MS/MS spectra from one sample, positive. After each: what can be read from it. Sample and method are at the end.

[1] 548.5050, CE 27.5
149.0600 (1000) [C9H9O2+]
107.0497 (859) [C7H7O+]
167.0706 (261) [C9H11O3+]
163.1120 (107) [C11H15O+]
227.1282 (106)
57.0707 (79) [C4H9+]
71.0864 (68) [C5H11+]
205.1225 (53) [C13H17O2+]
218.9200 (52)
216.9232 (42)
What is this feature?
[M+NH4]+ of C35H62O3; probably Irganox 1076, CCCCCCCCCCCCCCCCCCOC(=O)CCc1cc(C(C)(C)C)c(O)c(C(C)(C)C)c1 or a near isomer. Class: Fatty Acyls. tR 1077 s.
Candidates for C35H62O3 [M+NH4]+, with the chance of each: Irganox 1076, CCCCCCCCCCCCCCCCCCOC(=O)CCc1cc(C(C)(C)C)c(O)c(C(C)(C)C)c1 0.83; other 0.17

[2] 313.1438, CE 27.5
91.0549 (1000) [C7H7+]
149.0237 (316) [C8H5O3+ (loss of C11H16O)]
159.0209 (138)
215.0835 (112)
209.0812 (55) [C11H13O4+ (loss of C8H8)]
191.0706 (50) [C11H11O3+ (loss of C8H10O)]
275.1412 (45)
59.0500 (41) [C3H7O+]
57.0708 (41) [C4H9+]
Annotation?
[M+H]+ of C19H20O4; probably Benzyl butyl phthalate, CCCCOC(=O)c1ccccc1C(=O)OCc1ccccc1 or a near isomer. Class: Benzene and substituted derivatives. tR 1077 s.
Candidates for C19H20O4 [M+H]+, with the chance of each: Benzyl butyl phthalate, CCCCOC(=O)c1ccccc1C(=O)OCc1ccccc1 0.83; other 0.17

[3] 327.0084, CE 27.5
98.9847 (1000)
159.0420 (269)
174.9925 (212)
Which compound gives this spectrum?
Tentative composition C9H19Cl3O4P+. tR 1077 s.

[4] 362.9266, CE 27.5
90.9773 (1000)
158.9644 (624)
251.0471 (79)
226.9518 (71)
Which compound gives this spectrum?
Probably not a sample metabolite as such: salt cluster ion, C5H5O10Na6+. tR 1077 s.

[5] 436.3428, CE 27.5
149.0236 (1000) [C8H5O3+]
167.0342 (358) [C8H7O4+]
96.9223 (259)
71.0863 (239) [C5H11+]
232.9075 (234)
209.0813 (177) [C11H13O4+]
74.0971 (136)
57.0708 (134) [C4H9+]
191.0706 (128) [C11H11O3+]
97.0086 (119)
164.9210 (114)
232.8974 (83)
106.9510 (73)
89.0604 (68)
300.8957 (48)
405.6971 (48)
128.9539 (46)
80.9486 (46)
Best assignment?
Tentatively Diisononyl phthalate, CC(C)CCCCCCOC(=O)c1ccccc1C(=O)OCCCCCCC(C)C or a related isomer (C26H42O4, [M+NH4]+). Class: Benzene and substituted derivatives. tR 1077 s.
Candidates for C26H42O4 [M+NH4]+, with the chance of each: Diisononyl phthalate, CC(C)CCCCCCOC(=O)c1ccccc1C(=O)OCCCCCCC(C)C 0.26; Dinonyl phthalate, CCCCCCCCCOC(=O)c1ccccc1C(=O)OCCCCCCCCC 0.04; CCCCCCCCCCOC(=O)c1ccccc1C(=O)OC(C)CCCC(C)C 0.03; other 0.67

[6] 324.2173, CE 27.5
89.0604 (1000)
149.0239 (913) [C8H5O3+ (loss of C10H25NO)]
97.0074 (662)
145.1227 (580) [C8H17O2+ (loss of C10H13NO2)]
101.0967 (570) [C6H13O+]
57.0707 (556) [C4H9+]
101.0603 (401) [C5H9O2+]
59.0500 (395) [C3H7O+]
115.0756 (343) [C6H11O2+]
87.0446 (321) [C4H7O2+]
209.0812 (277) [C11H13O4+ (loss of C7H17N)]
149.1173 (238) [C7H17O3+ (loss of C11H13NO)]
133.0860 (175)
55.0550 (158) [C4H7+]
191.0704 (143)
82.9456 (139)
71.0190 (136)
132.0674 (127)
What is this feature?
Tentatively Dipentyl phthalate, CCCCCOC(=O)c1ccccc1C(=O)OCCCCC or a related isomer (C18H26O4, [M+NH4]+). tR 1078 s.

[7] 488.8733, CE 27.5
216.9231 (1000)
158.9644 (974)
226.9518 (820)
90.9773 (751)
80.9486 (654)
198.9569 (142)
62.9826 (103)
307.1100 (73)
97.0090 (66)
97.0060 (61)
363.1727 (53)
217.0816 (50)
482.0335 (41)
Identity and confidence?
Reads as inorganic or metal-containing ion. tR 1078 s.

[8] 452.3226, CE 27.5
89.0604 (1000) [C4H9O2+]
163.1332 (822) [C8H19O3+]
145.1227 (725) [C8H17O2+]
133.0863 (543) [C6H13O3+]
155.0706 (495) [C8H11O3+]
239.1494 (364) [C10H23O6+]
317.1959 (322)
217.1075 (273) [C10H17O5+]
149.1177 (164) [C7H17O3+]
173.0811 (155) [C8H13O4+]
157.0865 (137) [C8H13O3+]
107.0708 (134) [C4H11O3+]
177.1125 (115) [C8H17O4+]
255.1592 (115)
261.1342 (96)
57.0707 (93) [C4H9+]
97.0082 (90)
111.0447 (76) [C6H7O2+]
Which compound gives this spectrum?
[M+NH4]+ of C22H42O8, probably Bis[2-(2-butoxyethoxy)ethyl] hexandioate, CCCCOCCOCCOC(=O)CCCCC(=O)OCCOCCOCCCC. tR 1078 s.
Candidates for C22H42O8 [M+NH4]+, with the chance of each: Bis[2-(2-butoxyethoxy)ethyl] hexandioate, CCCCOCCOCCOC(=O)CCCCC(=O)OCCOCCOCCCC 0.71; other 0.29

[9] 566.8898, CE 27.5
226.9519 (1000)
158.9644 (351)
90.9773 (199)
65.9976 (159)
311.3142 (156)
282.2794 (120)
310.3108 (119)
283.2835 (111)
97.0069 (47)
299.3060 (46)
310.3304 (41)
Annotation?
Probably not a sample metabolite as such: salt cluster ion, C8O8F12Na5+. tR 1079 s.

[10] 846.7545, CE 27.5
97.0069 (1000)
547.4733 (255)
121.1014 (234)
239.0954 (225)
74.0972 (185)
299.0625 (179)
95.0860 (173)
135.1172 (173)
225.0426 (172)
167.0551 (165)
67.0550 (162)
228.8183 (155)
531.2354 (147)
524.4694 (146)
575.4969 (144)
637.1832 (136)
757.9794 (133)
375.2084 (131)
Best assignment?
Tentative composition C53H100NO6+. Some main peaks are unassigned, so the spectrum may be mixed. tR 1080 s.

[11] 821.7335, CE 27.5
549.4799 (1000)
550.4827 (809)
548.4767 (514)
81.0706 (311) [C6H9+]
95.0861 (298) [C7H11+]
83.0862 (264) [C6H11+]
121.1016 (228) [C9H13+]
135.1171 (214) [C10H15+]
69.0707 (213) [C5H9+]
97.1017 (210) [C7H13+]
237.2217 (189) [C16H29O+]
67.0547 (174) [C5H7+]
238.2250 (171)
109.1017 (151) [C8H13+]
122.1049 (138)
123.1172 (132) [C9H15+]
96.0895 (121)
136.1205 (115)
What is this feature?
The ion is C50H97N2O6+. This ion alone may not settle the call. tR 1080 s.

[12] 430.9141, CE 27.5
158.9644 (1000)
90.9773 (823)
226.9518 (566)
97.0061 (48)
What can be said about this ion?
Probably not a sample metabolite as such: salt cluster ion, C6H6O12Na7+. tR 1080 s.

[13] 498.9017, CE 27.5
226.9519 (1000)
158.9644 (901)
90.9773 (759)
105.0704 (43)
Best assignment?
Probably not a sample metabolite as such: salt cluster ion, C7H3O10F6Na6+. tR 1081 s.

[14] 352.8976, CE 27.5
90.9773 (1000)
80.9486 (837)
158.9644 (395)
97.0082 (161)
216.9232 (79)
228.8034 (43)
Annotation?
Reads as inorganic or metal-containing ion. tR 1081 s.

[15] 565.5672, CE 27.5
282.2796 (1000) [C18H36NO+]
310.3108 (927) [C20H40NO+]
309.3269 (329) [C20H41N2+]
299.3063 (328) [C18H39N2O+]
327.3370 (289)
281.2953 (272)
105.0704 (83) [C8H9+]
97.0073 (67)
Best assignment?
[M+H]+ of C36H72N2O2; probably N-[2-(hexadecanoylamino)ethyl]octadecanamide, CCCCCCCCCCCCCCCCCC(=O)NCCNC(=O)CCCCCCCCCCCCCCC or a near isomer. Class: Fatty Acyls. tR 1081 s.
Candidates for C36H72N2O2 [M+H]+, with the chance of each: N-[2-(hexadecanoylamino)ethyl]octadecanamide, CCCCCCCCCCCCCCCCCC(=O)NCCNC(=O)CCCCCCCCCCCCCCC 0.73; other 0.27

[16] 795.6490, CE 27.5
795.6479 (1000) [C49H88NaO6+ (precursor)]
97.0062 (325)
541.4253 (246) [C33H58NaO4+]
519.4426 (222)
95.0862 (120) [C7H11+]
547.4721 (114) [C33H64NaO4+]
97.1017 (101) [C7H13+]
135.1172 (99) [C10H15+]
81.0706 (97) [C6H9+]
109.1017 (96) [C8H13+]
69.0707 (95) [C5H9+]
569.4561 (86) [C35H62NaO4+]
67.0550 (85) [C5H7+]
539.4072 (82)
121.1016 (79) [C9H13+]
97.0096 (77)
524.4683 (71)
237.2214 (70)
What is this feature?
Likely formula C49H88O6 ([M+Na]+, ion C49H88NaO6+). Class: Glycerolipids. A better scan would help confirm this. tR 1081 s.

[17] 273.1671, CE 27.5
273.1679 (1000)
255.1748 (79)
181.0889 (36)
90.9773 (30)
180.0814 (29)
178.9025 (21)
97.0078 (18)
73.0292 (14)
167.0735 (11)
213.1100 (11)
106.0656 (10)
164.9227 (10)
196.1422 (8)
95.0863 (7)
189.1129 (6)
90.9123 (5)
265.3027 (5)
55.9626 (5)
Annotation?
The ion is C12H26NaO5+. This ion alone may not settle the call. tR 1084 s.

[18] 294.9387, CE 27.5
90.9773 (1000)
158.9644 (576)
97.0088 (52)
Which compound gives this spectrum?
Reads as inorganic or metal-containing ion. tR 1084 s.

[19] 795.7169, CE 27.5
523.4642 (1000)
524.4673 (825)
522.4610 (557)
550.4833 (522)
549.4797 (519) [C34H63NO4+•]
95.0861 (484) [C7H11+]
81.0706 (338) [C6H9+]
57.0708 (290) [C4H9+]
97.1017 (267) [C7H13+]
83.0862 (258) [C6H11+]
69.0707 (252) [C5H9+]
238.2252 (224)
109.1017 (219) [C8H13+]
67.0551 (210) [C5H7+]
71.0864 (210) [C5H11+]
548.4765 (208)
237.2214 (182)
121.1016 (180) [C9H13+]
What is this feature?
The ion is C48H95N2O6+. This ion alone may not settle the call. tR 1085 s.

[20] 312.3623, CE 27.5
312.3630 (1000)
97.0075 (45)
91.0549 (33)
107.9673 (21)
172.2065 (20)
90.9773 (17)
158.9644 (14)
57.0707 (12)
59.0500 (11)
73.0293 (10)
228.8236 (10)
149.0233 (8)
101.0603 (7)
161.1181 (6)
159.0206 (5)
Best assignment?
By mass alone: 172.2065 C11H26N+, 101.0603 C5H9O2+, 91.0549 C7H7+, 73.0293 C3H5O2+, 59.0500 C3H7O+, 57.0707 C4H9+. Often a marker: 91.0549 (benzyl or tropylium); isomers are possible. tR 1085 s.

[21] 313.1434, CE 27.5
91.0549 (1000) [C7H7+]
149.0236 (298) [C8H5O3+ (loss of C11H16O)]
159.0208 (137)
215.0835 (102)
209.0811 (70) [C11H13O4+ (loss of C8H8)]
275.1410 (56)
191.0708 (43) [C11H11O3+ (loss of C8H10O)]
Identity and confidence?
[M+H]+ of C19H20O4; probably Benzyl butyl phthalate, CCCCOC(=O)c1ccccc1C(=O)OCc1ccccc1 or a near isomer. Class: Benzene and substituted derivatives. tR 1088 s.
Candidates for C19H20O4 [M+H]+, with the chance of each: Benzyl butyl phthalate, CCCCOC(=O)c1ccccc1C(=O)OCc1ccccc1 0.83; other 0.17

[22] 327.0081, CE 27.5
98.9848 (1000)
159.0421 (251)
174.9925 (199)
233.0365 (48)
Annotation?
Tentative composition C9H19Cl3O4P+. tR 1088 s.

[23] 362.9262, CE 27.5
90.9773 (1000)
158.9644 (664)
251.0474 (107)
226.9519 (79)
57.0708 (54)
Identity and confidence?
Probably not a sample metabolite as such: salt cluster ion, C5H5O10Na6+. tR 1089 s.

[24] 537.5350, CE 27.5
282.2796 (1000) [C18H36NO+]
281.2957 (340) [C18H37N2+]
299.3062 (295) [C18H39N2O+]
299.0615 (77)
300.0627 (58)
97.0055 (51)
97.0090 (49)
Best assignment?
[M+H]+ of C34H68N2O2; probably N-[2-(hexadecanoylamino)ethyl]hexadecanamide, CCCCCCCCCCCCCCCC(=O)NCCNC(=O)CCCCCCCCCCCCCCC or a near isomer. Class: Fatty Acyls. tR 1089 s.
Candidates for C34H68N2O2 [M+H]+, with the chance of each: N-[2-(hexadecanoylamino)ethyl]hexadecanamide, CCCCCCCCCCCCCCCC(=O)NCCNC(=O)CCCCCCCCCCCCCCC 0.73; 2-hexyl-N-[2-(2-hexyldecanoylamino)ethyl]decanamide, CCCCCCCCC(CCCCCC)C(=O)NCCNC(=O)C(CCCCCC)CCCCCCCC 0.04; other 0.23

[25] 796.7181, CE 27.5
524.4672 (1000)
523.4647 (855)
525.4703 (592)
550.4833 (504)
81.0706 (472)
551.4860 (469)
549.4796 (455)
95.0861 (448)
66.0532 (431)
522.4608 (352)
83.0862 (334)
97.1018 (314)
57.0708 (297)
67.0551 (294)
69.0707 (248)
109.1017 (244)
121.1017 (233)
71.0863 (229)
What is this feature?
By mass alone: 121.1017 C9H13+, 109.1017 C8H13+, 97.1018 C7H13+, 95.0861 C7H11+, 83.0862 C6H11+, 81.0706 C6H9+, 71.0863 C5H11+, 69.0707 C5H9+, 67.0551 C5H7+. tR 1090 s.

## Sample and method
Sample origin: Homo sapiens
MS platform: Thermo Q Exactive Orbitrap
Preparation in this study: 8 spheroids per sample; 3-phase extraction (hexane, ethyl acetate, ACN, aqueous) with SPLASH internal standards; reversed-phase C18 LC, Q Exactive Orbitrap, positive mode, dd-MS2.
Strain: TERT-hWA
Method: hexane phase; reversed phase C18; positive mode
Time: day 12
Treatment: adipogenic differentiation cocktail
Material: Adipocyte spheroids
Extract: hexane phase
Study: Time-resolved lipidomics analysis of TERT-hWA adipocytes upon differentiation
